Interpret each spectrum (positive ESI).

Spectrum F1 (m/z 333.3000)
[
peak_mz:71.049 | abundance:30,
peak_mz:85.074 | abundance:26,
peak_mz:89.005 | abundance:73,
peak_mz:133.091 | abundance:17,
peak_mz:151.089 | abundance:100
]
The ion is C19H41O4+. A better scan would help confirm this. Much of the strong signal is not assigned to this ion. tR 3.4 min.

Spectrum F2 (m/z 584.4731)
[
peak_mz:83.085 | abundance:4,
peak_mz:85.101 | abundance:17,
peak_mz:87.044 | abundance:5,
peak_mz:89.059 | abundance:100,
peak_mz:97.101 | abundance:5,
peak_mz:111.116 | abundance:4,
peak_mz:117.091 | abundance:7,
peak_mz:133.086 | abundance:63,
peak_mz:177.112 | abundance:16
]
[M+NH4]+ of C30H62O9; a weak lead is CCCCCCCCCCCCCCOCCOCCOCCOCCOCCOCCOCCOCCO or something close to it. Likely class: Organooxygen compounds. Estimated probability 0.65. tR 3.4 min.
Ranked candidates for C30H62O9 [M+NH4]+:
- 65% CCCCCCCCCCCCCCOCCOCCOCCOCCOCCOCCOCCOCCO
- 35% none of these
Peaks:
- 85.101 C6H13+
- 87.044 C4H7O2+
- 89.059 C4H9O2+
- 97.101 C7H13+
- 117.091 C6H13O2+
- 133.086 C6H13O3+
- 177.112 C8H17O4+

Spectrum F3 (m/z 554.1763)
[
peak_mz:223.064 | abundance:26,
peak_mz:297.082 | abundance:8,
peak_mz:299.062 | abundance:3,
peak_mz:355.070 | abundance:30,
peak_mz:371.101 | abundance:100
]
Likely siloxane background ion. Estimated probability 0.95. tR 3.4 min.

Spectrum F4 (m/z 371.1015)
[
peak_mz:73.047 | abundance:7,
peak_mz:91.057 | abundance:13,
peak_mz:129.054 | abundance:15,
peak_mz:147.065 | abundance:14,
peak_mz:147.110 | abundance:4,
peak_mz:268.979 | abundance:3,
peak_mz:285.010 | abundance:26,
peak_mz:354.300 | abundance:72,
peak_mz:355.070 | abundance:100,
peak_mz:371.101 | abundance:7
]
Low-mass fragments fit 147.065 C6H11O4+, 129.054 C6H9O3+. tR 3.4 min.

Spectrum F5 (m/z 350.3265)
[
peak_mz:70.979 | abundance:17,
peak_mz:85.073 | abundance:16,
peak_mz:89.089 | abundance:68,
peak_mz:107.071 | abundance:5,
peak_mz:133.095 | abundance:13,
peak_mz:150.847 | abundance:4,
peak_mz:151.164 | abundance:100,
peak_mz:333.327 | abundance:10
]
The ion is C19H44NO4+. A better scan would help confirm this. Much of the strong signal is not assigned to this ion. tR 3.4 min.

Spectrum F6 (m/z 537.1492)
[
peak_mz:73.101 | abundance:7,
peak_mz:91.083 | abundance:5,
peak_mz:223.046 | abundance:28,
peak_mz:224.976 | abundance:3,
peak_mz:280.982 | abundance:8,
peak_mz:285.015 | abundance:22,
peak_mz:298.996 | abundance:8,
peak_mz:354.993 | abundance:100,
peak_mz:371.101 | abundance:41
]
Likely siloxane background ion. A better scan would help confirm this. Estimated probability 0.93. tR 3.4 min.

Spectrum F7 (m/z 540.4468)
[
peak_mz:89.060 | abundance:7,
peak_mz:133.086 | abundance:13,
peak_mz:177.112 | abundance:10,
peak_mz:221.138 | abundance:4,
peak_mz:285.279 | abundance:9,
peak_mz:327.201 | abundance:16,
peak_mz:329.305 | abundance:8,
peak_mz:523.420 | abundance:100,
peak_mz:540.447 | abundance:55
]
C28H62NO8+; most likely C28H58O8 as [M+NH4]+. No structure assigned. Estimated probability 0.81. tR 3.5 min.
Ranked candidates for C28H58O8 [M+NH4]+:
- 26% CCCCCCCCCCCCCCOCCOCCOCCOCCOCCOCCOCCO
- 6% CCCCCCCCCCCCC(C)OCCOCCOCCOCCOCCOCCOCCO (in silico)
- 68% none of these
Peaks:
- 285.279 C18H37O2+
- 327.201 C14H31O8+
- 523.420 C28H59O8+ loss of NH3
- 540.447 precursor

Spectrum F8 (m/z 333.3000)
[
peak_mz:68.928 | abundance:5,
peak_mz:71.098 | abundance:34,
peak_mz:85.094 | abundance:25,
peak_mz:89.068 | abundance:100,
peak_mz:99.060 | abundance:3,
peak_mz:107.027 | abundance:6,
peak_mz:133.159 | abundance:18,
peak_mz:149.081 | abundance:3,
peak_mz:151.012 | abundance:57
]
The ion is C19H41O4+. A better scan would help confirm this. Much of the strong signal is not assigned to this ion. tR 3.5 min.

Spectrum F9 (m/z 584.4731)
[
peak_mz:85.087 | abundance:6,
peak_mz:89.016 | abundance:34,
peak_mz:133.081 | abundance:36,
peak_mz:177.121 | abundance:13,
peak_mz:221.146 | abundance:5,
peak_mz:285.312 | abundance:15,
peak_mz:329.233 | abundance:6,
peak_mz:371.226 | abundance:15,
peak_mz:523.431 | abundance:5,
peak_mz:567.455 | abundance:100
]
The ion is C30H66NO9+. A better scan would help confirm this. tR 3.5 min.

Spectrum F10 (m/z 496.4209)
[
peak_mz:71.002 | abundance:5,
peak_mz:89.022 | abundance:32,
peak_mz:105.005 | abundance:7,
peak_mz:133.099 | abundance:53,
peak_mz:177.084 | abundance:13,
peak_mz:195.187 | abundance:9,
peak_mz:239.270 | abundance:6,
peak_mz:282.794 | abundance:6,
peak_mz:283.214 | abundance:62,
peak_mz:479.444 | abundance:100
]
The ion is C26H58NO7+. A better scan would help confirm this. Much of the strong signal is not assigned to this ion. tR 3.5 min.

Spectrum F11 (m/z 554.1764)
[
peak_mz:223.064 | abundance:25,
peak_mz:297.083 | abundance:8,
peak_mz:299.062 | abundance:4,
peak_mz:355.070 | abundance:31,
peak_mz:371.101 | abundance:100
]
Likely siloxane background ion. Estimated probability 0.95. tR 3.5 min.

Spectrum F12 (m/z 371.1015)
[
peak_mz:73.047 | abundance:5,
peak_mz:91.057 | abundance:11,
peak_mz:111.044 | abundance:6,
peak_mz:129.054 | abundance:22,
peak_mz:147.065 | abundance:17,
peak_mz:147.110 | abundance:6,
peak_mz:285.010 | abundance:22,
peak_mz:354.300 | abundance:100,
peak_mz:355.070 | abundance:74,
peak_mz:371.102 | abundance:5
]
Low-mass fragments fit 147.065 C6H11O4+, 129.054 C6H9O3+, 111.044 C6H7O2+. tR 3.5 min.

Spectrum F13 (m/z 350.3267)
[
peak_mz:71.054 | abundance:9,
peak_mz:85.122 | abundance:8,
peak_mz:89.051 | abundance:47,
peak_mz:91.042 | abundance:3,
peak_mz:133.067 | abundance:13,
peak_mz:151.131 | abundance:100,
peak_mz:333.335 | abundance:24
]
Tentative composition C19H44NO4+. A better scan would help confirm this. Much of the strong signal is not assigned to this ion. tR 3.5 min.

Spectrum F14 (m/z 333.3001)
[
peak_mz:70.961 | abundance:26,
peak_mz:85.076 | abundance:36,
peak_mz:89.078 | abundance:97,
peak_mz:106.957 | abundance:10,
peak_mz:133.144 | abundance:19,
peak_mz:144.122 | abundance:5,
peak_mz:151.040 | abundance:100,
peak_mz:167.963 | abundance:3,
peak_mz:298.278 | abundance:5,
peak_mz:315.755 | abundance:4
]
The ion is C19H41O4+. A better scan would help confirm this. tR 3.5 min.

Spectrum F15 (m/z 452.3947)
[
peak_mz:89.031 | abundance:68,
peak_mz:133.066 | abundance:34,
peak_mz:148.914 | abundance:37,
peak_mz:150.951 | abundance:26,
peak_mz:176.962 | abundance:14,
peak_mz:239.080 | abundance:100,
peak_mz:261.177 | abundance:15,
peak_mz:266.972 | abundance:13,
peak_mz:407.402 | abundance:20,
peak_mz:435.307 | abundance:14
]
The ion is C24H54NO6+. A better scan would help confirm this. Much of the strong signal is not assigned to this ion. tR 3.5 min.

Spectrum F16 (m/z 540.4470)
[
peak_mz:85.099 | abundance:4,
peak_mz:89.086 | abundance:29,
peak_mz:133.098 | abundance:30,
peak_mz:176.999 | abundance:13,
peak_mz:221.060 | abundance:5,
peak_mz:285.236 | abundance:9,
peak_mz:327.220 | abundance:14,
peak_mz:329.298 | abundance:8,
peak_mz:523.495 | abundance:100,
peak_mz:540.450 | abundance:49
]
The ion is C28H62NO8+. A better scan would help confirm this. Much of the strong signal is not assigned to this ion. tR 3.6 min.

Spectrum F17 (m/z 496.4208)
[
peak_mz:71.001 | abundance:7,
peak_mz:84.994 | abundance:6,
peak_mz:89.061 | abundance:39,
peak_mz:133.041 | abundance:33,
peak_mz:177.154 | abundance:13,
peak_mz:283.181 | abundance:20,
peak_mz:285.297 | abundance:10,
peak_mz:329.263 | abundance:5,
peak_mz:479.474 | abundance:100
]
The ion is C26H58NO7+. A better scan would help confirm this. Much of the strong signal is not assigned to this ion. tR 3.6 min.

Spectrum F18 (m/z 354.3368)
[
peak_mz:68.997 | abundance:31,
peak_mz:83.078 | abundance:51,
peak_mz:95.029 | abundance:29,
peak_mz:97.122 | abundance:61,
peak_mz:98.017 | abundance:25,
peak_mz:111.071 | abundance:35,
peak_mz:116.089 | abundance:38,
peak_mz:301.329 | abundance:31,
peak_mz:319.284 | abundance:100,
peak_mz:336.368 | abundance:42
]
The ion is C22H44NO2+. A better scan would help confirm this. tR 3.6 min.

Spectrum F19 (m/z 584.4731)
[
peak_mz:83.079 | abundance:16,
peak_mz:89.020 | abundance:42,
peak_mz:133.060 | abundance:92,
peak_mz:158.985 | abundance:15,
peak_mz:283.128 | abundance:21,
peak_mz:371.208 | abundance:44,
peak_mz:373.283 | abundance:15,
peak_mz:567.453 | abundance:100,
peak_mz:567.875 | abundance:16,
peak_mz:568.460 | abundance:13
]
The ion is C30H66NO9+. A better scan would help confirm this. tR 3.6 min.

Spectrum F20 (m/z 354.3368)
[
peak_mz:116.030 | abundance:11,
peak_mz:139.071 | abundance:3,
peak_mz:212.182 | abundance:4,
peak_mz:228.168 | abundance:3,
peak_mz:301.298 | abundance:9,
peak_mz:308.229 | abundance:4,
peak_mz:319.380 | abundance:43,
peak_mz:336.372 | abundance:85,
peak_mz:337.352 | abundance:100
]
The ion is C22H44NO2+. A better scan would help confirm this. Much of the strong signal is not assigned to this ion. tR 3.6 min.

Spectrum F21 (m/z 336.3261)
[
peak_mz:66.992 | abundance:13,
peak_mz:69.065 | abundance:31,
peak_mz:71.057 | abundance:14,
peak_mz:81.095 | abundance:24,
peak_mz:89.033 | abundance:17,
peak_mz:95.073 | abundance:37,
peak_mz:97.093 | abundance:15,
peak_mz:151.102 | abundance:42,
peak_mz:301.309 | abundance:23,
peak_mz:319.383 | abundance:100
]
Tentative composition C22H42NO+. A better scan would help confirm this. Much of the strong signal is not assigned to this ion. tR 3.6 min.

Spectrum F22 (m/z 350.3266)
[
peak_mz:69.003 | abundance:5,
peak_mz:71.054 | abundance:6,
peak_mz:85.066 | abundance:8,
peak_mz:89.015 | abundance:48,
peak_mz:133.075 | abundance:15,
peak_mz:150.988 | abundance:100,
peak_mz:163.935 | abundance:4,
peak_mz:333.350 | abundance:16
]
Tentative composition C19H44NO4+. A better scan would help confirm this. Much of the strong signal is not assigned to this ion. tR 3.6 min.

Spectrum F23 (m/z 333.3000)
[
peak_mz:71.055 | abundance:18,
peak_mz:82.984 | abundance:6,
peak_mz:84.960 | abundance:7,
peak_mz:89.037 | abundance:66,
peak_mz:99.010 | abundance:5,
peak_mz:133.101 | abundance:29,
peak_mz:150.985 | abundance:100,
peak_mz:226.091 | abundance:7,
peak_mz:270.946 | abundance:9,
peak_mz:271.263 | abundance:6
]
The ion is C19H41O4+. A better scan would help confirm this. Much of the strong signal is not assigned to this ion. tR 3.6 min.

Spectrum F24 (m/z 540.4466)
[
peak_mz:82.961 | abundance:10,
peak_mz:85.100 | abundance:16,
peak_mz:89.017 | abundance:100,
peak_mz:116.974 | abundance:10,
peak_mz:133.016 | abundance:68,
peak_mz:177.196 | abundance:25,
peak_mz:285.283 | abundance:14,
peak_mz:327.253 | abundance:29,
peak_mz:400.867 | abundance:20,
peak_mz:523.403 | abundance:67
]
The ion is C28H62NO8+. A better scan would help confirm this. Much of the strong signal is not assigned to this ion. tR 3.6 min.

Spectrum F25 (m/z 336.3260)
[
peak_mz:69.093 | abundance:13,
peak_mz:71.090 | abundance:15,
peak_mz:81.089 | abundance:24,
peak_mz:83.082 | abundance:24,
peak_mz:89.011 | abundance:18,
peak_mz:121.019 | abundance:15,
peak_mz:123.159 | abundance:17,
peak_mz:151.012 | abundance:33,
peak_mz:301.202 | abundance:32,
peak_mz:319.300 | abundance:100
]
Tentative composition C22H42NO+. Much of the strong signal is not assigned to this ion. tR 3.6 min.

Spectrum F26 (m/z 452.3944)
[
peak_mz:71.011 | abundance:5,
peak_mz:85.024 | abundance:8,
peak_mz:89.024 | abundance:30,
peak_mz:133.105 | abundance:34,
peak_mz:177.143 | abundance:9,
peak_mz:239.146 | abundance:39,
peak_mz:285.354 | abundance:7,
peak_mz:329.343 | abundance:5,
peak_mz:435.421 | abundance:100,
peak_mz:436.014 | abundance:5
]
The ion is C24H54NO6+. A better scan would help confirm this. Much of the strong signal is not assigned to this ion. tR 3.6 min.

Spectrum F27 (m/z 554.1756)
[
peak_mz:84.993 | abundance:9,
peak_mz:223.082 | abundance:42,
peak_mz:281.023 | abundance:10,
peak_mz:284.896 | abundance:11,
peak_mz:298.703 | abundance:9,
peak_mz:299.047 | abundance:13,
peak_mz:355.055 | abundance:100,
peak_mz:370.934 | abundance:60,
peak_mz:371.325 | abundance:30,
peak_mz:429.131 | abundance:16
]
Likely siloxane background ion. A better scan would help confirm this. Estimated probability 0.93. tR 3.7 min.

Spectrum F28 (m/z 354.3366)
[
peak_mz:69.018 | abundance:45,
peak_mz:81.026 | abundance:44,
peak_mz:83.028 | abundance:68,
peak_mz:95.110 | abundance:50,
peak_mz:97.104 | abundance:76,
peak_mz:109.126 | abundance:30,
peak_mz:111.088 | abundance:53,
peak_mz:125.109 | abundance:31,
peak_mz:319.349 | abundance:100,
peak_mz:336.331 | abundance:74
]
Tentative composition C22H44NO2+. Much of the strong signal is not assigned to this ion. tR 3.7 min.

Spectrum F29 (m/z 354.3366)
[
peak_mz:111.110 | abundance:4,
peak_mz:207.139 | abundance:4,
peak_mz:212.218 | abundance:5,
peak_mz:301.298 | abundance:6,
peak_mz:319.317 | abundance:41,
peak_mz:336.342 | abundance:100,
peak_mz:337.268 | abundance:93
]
Tentative composition C22H44NO2+. Much of the strong signal is not assigned to this ion. tR 3.7 min.

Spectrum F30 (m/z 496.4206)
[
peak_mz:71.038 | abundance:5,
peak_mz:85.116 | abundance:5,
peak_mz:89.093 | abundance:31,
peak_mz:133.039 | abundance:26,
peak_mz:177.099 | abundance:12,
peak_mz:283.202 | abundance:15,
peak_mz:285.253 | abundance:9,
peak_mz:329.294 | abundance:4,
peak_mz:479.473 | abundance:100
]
The ion is C26H58NO7+. A better scan would help confirm this. Much of the strong signal is not assigned to this ion. tR 3.7 min.

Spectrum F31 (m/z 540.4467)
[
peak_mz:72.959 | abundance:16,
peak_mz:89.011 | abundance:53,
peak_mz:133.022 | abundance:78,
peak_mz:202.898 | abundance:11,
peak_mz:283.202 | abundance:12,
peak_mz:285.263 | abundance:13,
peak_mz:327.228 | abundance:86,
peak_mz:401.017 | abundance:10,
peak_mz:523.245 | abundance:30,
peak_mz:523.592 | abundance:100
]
The ion is C28H62NO8+. A better scan would help confirm this. tR 3.7 min.

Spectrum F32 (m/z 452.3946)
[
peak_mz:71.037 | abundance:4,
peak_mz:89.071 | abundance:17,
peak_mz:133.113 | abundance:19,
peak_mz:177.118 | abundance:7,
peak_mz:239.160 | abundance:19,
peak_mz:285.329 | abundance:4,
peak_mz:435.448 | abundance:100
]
The ion is C24H54NO6+. A better scan would help confirm this. Much of the strong signal is not assigned to this ion. tR 3.7 min.

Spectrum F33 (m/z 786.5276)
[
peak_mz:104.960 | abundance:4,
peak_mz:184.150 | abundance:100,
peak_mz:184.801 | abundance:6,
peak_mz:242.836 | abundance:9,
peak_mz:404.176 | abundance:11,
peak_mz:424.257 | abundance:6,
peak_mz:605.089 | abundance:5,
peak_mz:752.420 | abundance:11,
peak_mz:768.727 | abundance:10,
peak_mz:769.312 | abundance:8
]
Tentative composition C42H77NO10P+. Much of the strong signal is not assigned to this ion. tR 3.7 min.

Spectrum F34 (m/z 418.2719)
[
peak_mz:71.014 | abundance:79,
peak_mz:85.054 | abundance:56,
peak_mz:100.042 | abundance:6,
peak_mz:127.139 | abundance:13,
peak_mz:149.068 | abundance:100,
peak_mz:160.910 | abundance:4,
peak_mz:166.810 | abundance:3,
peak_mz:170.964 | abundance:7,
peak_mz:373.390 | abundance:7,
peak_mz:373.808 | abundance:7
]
The ion is C23H41KNO3+. This ion alone may not settle the call. Much of the strong signal is not assigned to this ion. tR 3.7 min.

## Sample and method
Organism or sample type: Komagataella phaffii
Instrument: Orbitrap ID-X
Run details: method: reverse phase, positive mode, MSn (MS3) on Orbitrap ID-X; material: yeast cells
Study: Komagataella phaffii lipids RP IDX
Repository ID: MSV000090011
